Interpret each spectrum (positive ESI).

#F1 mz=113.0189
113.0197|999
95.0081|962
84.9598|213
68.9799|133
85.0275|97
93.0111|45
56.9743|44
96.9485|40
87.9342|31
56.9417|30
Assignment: Precursor loses H2O to 95.0081. No formula scored well. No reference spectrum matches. Eluted at 20.7 min.

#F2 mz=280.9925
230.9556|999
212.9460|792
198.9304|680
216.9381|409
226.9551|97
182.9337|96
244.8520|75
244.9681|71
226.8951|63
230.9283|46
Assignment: Reads as inorganic or metal-containing ion. (p = 0.80). Eluted at 20.7 min.

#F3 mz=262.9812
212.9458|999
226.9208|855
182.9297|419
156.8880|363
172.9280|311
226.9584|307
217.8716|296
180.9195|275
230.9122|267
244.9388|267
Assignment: Reads as inorganic or metal-containing ion. (p = 0.65). Eluted at 20.6 min.

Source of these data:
Source: Mus musculus
Acquired on: 6545 Q-TOF LC/MS
Sample metadata: latitude and longitude as deposited: 40.00 N, 83.02 W; treatment: IL-4 engineered extracellular vesicles; extract: chloroform-methanol-water (1:3:1); health: ARDS (acute respiratory distress syndrome); material: bronchoalveolar lavage fluid
Title: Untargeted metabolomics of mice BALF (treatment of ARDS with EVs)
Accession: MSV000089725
